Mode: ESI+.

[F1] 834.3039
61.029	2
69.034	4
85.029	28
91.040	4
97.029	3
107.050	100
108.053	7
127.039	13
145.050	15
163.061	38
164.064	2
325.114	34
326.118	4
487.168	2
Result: Best ion formula, uncertain: C36H52NO21+. Elutes at 10.7 min.
Annotated peaks: 325.114 C12H21O10+ | 163.061 C6H11O5+ | 145.050 C6H9O4+ | 127.039 C6H7O3+ | 107.050 C7H7O+ | 91.040 C3H7O3+ | 85.029 C4H5O2+

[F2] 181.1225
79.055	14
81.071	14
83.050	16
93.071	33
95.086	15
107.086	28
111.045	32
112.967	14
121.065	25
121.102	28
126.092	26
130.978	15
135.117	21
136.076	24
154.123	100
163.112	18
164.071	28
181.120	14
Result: The ion is C11H17O2+. Elutes at 10.7 min.
Annotated peaks: 163.112 C11H15O+ (H2O lost) | 135.117 C10H15+ (CH2O2 lost) | 121.102 C9H13+ (C2H4O2 lost) | 121.065 C8H9O+ (C3H8O lost) | 111.045 C6H7O2+ (C5H10 lost) | 107.086 C8H11+ (C3H6O2 lost) | 95.086 C7H11+ (C4H6O2 lost) | 93.071 C7H9+ (C4H8O2 lost) | 83.050 C5H7O+ (C6H10O lost) | 81.071 C6H9+ | 79.055 C6H7+

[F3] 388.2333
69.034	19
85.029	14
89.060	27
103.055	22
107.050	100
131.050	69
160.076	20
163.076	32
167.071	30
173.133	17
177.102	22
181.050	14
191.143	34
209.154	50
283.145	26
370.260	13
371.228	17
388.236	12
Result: Best ion formula, uncertain: C19H34NO7+. Elutes at 10.7 min.
Annotated peaks: 388.236 precursor | 209.154 C13H21O2+ | 191.143 C13H19O+ | 181.050 C9H9O4+ | 173.133 C13H17+ | 167.071 C9H11O3+ | 163.076 C10H11O2+ | 160.076 C10H10NO+ | 131.050 C9H7O+ | 107.050 C7H7O+ | 103.055 C8H7+ | 89.060 C4H9O2+ | 85.029 C4H5O2+ | 69.034 C4H5O+

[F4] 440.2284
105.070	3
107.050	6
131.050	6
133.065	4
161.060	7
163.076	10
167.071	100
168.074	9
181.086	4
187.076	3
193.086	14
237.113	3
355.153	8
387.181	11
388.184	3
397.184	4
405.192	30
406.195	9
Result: [M+NH4]+ of C22H30O8; best candidate, uncertain: 5,5'-Dimethoxysecoisolariciresinol, COc1cc(CC(CO)C(CO)Cc2cc(OC)c(O)c(OC)c2)cc(OC)c1O. Elutes at 10.7 min.
Annotated peaks: 405.192 C22H29O7+ (H2O + NH3 lost) | 387.181 C22H27O6+ (2 H2O + NH3 lost) | 193.086 C11H13O3+ | 181.086 C10H13O3+ | 167.071 C9H11O3+ | 163.076 C10H11O2+ | 161.060 C10H9O2+ | 133.065 C9H9O+ | 131.050 C9H7O+ | 107.050 C7H7O+
Ranked candidates for C22H30O8 [M+NH4]+: 5,5'-Dimethoxysecoisolariciresinol, COc1cc(CC(CO)C(CO)Cc2cc(OC)c(O)c(OC)c2)cc(OC)c1O (52%) | other (48%)

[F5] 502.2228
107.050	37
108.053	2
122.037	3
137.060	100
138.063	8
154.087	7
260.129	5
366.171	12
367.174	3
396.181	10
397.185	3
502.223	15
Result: Fragments with one fitting formula: 154.087 C8H12NO2+, 107.050 C7H7O+. Formula: undetermined. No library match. Elutes at 10.7 min.

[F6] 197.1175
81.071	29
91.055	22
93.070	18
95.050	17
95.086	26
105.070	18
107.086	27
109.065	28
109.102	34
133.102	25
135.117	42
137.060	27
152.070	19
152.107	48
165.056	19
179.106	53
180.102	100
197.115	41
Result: The ion is C11H17O3+. Elutes at 10.7 min.
Annotated peaks: 137.060 C8H9O2+ (C3H8O lost) | 135.117 C10H15+ (CH2O3 lost) | 133.102 C10H13+ (CH2O2 + H2O lost) | 109.102 C8H13+ (C3H4O3 lost) | 109.065 C7H9O+ (C4H8O2 lost) | 107.086 C8H11+ (C3H6O3 lost) | 105.070 C8H9+ (C3H8O3 lost) | 95.086 C7H11+ | 95.050 C6H7O+ | 93.070 C7H9+ | 91.055 C7H7+ | 81.071 C6H9+

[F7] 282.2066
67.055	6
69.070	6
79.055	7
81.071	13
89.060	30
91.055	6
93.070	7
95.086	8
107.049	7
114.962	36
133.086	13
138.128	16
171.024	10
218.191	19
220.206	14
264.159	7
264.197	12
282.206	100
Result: Losses from the precursor: H2O to 264.197, CH2O2 + H2O to 218.191. Fragments with one fitting formula: 138.128 C9H16N+, 133.086 C6H13O3+, 107.049 C7H7O+, 95.086 C7H11+, 93.070 C7H9+, 91.055 C7H7+, 89.060 C4H9O2+, 81.071 C6H9+, 79.055 C6H7+, 69.070 C5H9+, 67.055 C5H7+. Formula: undetermined. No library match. Elutes at 10.7 min.

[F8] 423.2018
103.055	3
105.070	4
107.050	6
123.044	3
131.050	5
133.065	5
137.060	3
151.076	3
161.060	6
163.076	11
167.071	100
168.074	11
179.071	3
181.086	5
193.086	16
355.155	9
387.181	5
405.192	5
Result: [M+H]+ of C22H30O8; best candidate, uncertain: 5,5'-Dimethoxysecoisolariciresinol, COc1cc(CC(CO)C(CO)Cc2cc(OC)c(O)c(OC)c2)cc(OC)c1O. Class: Dibenzylbutane lignans. Elutes at 10.7 min.
Annotated peaks: 405.192 C22H29O7+ (H2O lost) | 193.086 C11H13O3+ | 181.086 C10H13O3+ | 167.071 C9H11O3+ | 163.076 C10H11O2+ | 161.060 C10H9O2+ | 133.065 C9H9O+ | 131.050 C9H7O+ | 107.050 C7H7O+ | 105.070 C8H9+
Ranked candidates for C22H30O8 [M+H]+: 5,5'-Dimethoxysecoisolariciresinol, COc1cc(CC(CO)C(CO)Cc2cc(OC)c(O)c(OC)c2)cc(OC)c1O (57%) | other (43%)

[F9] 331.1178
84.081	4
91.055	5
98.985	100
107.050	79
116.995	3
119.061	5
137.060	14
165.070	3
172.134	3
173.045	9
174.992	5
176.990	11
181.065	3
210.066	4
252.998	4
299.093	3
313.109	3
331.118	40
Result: Best ion formula, uncertain: C18H19O6+. Elutes at 10.7 min.

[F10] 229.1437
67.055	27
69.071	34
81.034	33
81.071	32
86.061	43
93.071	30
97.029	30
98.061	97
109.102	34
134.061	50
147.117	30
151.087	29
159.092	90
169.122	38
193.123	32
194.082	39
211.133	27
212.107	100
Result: Losses from the precursor: H2O to 211.133, 2 H2O to 193.123, C2H4O2 to 169.122. Fragments with one fitting formula: 159.092 C10H11N2+, 109.102 C8H13+, 97.029 C5H5O2+, 93.071 C7H9+, 81.071 C6H9+, 81.034 C5H5O+, 69.071 C5H9+, 67.055 C5H7+. Formula: undetermined. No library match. Elutes at 10.7 min.

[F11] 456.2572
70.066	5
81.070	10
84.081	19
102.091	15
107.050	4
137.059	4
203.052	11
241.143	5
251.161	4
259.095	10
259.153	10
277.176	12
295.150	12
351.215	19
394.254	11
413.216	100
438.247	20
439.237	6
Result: Best ion formula, uncertain: C21H39NNaO8+. Another ion of the same compound would help confirm this. Elutes at 10.7 min.
Annotated peaks: 413.216 C19H34NaO8+ (C2H5N lost) | 259.153 C11H24NaO5+ | 102.091 C5H12NO+ | 84.081 C5H10N+ | 81.070 C6H9+ | 70.066 C4H8N+

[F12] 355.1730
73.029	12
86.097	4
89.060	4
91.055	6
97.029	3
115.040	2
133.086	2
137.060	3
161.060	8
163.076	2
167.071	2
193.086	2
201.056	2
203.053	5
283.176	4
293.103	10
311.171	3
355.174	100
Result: Fragments with one fitting formula: 137.060 C8H9O2+, 133.086 C6H13O3+, 115.040 C5H7O3+, 97.029 C5H5O2+, 91.055 C7H7+, 89.060 C4H9O2+, 86.097 C5H12N+, 73.029 C3H5O2+. Formula: undetermined. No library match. Elutes at 10.7 min.

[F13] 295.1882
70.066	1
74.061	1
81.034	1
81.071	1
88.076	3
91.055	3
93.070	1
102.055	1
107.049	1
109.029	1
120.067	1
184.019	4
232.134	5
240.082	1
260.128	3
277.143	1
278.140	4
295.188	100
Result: Fragments with one fitting formula: 102.055 C4H8NO2+, 93.070 C7H9+, 91.055 C7H7+, 88.076 C4H10NO+, 81.071 C6H9+, 81.034 C5H5O+, 74.061 C3H8NO+, 70.066 C4H8N+. Formula: undetermined. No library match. Elutes at 10.8 min.

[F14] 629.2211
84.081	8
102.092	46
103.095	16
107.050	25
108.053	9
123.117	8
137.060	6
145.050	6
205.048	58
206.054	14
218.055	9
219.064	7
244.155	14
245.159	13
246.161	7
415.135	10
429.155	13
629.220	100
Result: Fragments with one fitting formula: 145.050 C6H9O4+, 123.117 C9H15+, 107.050 C7H7O+, 102.092 C5H12NO+, 84.081 C5H10N+. Formula: undetermined. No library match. Elutes at 10.8 min.

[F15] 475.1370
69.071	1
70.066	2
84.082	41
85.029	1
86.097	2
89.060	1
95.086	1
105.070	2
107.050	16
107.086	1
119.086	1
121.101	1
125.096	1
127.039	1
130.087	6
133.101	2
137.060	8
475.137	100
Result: Fragments with one fitting formula: 130.087 C6H12NO2+, 107.050 C7H7O+, 86.097 C5H12N+, 84.082 C5H10N+, 70.066 C4H8N+. Formula: undetermined. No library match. Elutes at 10.8 min.

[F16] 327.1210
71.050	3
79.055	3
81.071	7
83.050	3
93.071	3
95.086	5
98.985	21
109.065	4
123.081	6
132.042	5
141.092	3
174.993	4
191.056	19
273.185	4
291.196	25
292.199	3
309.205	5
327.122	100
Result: Fragments with one fitting formula: 141.092 C8H13O2+, 123.081 C8H11O+, 109.065 C7H9O+, 95.086 C7H11+, 93.071 C7H9+, 83.050 C5H7O+, 81.071 C6H9+, 79.055 C6H7+, 71.050 C4H7O+. Formula: undetermined. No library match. Elutes at 10.8 min.

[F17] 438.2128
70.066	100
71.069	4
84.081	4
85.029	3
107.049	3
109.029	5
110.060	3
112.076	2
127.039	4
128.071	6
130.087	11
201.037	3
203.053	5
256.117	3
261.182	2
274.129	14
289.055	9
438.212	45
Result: Fragments with one fitting formula: 130.087 C6H12NO2+, 128.071 C6H10NO2+, 70.066 C4H8N+. Formula: undetermined. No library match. Elutes at 10.8 min.

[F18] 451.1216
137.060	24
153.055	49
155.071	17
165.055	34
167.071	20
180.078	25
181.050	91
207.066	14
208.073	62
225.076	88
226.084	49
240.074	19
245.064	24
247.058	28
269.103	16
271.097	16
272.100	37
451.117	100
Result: Fragments with one fitting formula: 155.071 C8H11O3+, 153.055 C8H9O3+. Formula: undetermined. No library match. Elutes at 10.8 min.

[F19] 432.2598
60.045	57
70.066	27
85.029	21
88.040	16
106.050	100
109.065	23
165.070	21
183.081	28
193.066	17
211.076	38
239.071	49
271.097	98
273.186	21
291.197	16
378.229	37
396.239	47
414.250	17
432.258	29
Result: Ion C21H38NO8+, likely [M+H]+ of C21H37NO8; structure open. Elutes at 10.8 min.
Annotated peaks: 432.258 precursor | 414.250 C21H36NO7+ (H2O lost) | 396.239 C21H34NO6+ (2 H2O lost) | 378.229 C21H32NO5+ (3 H2O lost) | 291.197 C18H27O3+ | 273.186 C18H25O2+ | 211.076 C14H11O2+ | 193.066 C14H9O+ | 183.081 C13H11O+ | 165.070 C13H9+ | 109.065 C7H9O+ | 106.050 C3H8NO3+ | 88.040 C3H6NO2+ | 85.029 C4H5O2+ | 70.066 C4H8N+ | 60.045 C2H6NO+

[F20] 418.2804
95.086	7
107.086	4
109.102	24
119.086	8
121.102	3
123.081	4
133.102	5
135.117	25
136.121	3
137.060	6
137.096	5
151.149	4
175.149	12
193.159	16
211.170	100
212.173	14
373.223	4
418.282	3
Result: Ion C21H40NO7+, likely [M+NH4]+ of C21H36O7; structure open. Elutes at 10.8 min.
Annotated peaks: 418.282 precursor | 211.170 C13H23O2+ | 193.159 C13H21O+ | 175.149 C13H19+ | 137.096 C9H13O+ | 137.060 C8H9O2+ | 135.117 C10H15+ | 133.102 C10H13+ | 119.086 C9H11+ | 109.102 C8H13+ | 95.086 C7H11+

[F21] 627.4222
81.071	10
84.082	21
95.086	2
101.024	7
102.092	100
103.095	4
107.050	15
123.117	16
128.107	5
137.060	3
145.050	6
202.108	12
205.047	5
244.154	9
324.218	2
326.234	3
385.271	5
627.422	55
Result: Ranked ion formulas (unconfirmed): C33H59N2O9+ 0.52. Under C33H59N2O9+: assigned ions: 385.271 C20H37N2O5+, 205.047 C6H9N2O6+, 202.108 C9H16NO4+, 145.050 C6H9O4+, 128.107 C7H14NO+, 123.117 C9H15+, 107.050 C7H7O+, 102.092 C5H12NO+, 101.024 C4H5O3+, 84.082 C5H10N+, 81.071 C6H9+. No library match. Elutes at 10.8 min.

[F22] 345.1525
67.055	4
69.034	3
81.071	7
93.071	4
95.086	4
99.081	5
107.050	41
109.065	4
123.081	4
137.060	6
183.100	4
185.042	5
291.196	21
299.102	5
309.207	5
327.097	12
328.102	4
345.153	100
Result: Ion C14H26NaO8+, likely [M+Na]+ of C14H26O8; structure open. Elutes at 10.8 min.
Annotated peaks: 345.153 precursor | 185.042 C6H10NaO5+ | 183.100 C8H16NaO3+ | 137.060 C8H9O2+ | 123.081 C8H11O+ | 109.065 C7H9O+ | 107.050 C7H7O+ | 99.081 C6H11O+ | 95.086 C7H11+ | 93.071 C7H9+ | 81.071 C6H9+ | 69.034 C4H5O+ | 67.055 C5H7+

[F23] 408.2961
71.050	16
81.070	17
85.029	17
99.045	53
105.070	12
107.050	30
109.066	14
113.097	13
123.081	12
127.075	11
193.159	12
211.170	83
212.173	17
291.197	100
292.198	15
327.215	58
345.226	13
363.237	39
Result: Ion C20H42NO7+, likely [M+NH4]+ of C20H38O7; structure open. This scan alone may not settle the call. Elutes at 10.8 min.
Annotated peaks: 291.197 C18H27O3+ | 211.170 C13H23O2+ | 193.159 C13H21O+ | 127.075 C7H11O2+ | 123.081 C8H11O+ | 113.097 C7H13O+ | 109.066 C7H9O+ | 107.050 C7H7O+ | 105.070 C8H9+ | 99.045 C5H7O2+ | 85.029 C4H5O2+ | 81.070 C6H9+ | 71.050 C4H7O+

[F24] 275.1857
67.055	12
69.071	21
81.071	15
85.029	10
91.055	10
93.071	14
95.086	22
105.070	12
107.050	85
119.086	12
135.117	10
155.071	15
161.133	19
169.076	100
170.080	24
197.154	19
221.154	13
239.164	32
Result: Ion C14H27O5+, likely [M+H]+ of C14H26O5; structure open. Elutes at 10.8 min.
Annotated peaks: 239.164 C14H23O3+ (2 H2O lost) | 221.154 C14H21O2+ (3 H2O lost) | 197.154 C12H21O2+ (C2H6O3 lost) | 161.133 C12H17+ | 135.117 C10H15+ | 119.086 C9H11+ | 107.050 C7H7O+ | 105.070 C8H9+ | 95.086 C7H11+ | 93.071 C7H9+ | 91.055 C7H7+ | 85.029 C4H5O2+ | 81.071 C6H9+ | 69.071 C5H9+ | 67.055 C5H7+

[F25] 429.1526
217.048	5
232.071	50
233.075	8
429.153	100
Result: [M+Na]+ of C21H26O8; best candidate, uncertain: COc1cc(C(O)C(CO)Oc2c(OC)cc(C=CCO)cc2OC)ccc1O. Elutes at 10.8 min.
Annotated peaks: 429.153 precursor | 232.071 C11H13NaO4+• | 217.048 C10H10NaO4+
Ranked candidates for C21H26O8 [M+Na]+: COc1cc(C(O)C(CO)Oc2c(OC)cc(C=CCO)cc2OC)ccc1O (60%) | COc1ccc(C(O)C(CO)Oc2c(OC)cc(C=CCO)cc2OC)cc1O (4%) | other (36%)

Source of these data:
Species: Cyrtopodium glutiniferum
Acquired on: Q Exactive Plus
Preparation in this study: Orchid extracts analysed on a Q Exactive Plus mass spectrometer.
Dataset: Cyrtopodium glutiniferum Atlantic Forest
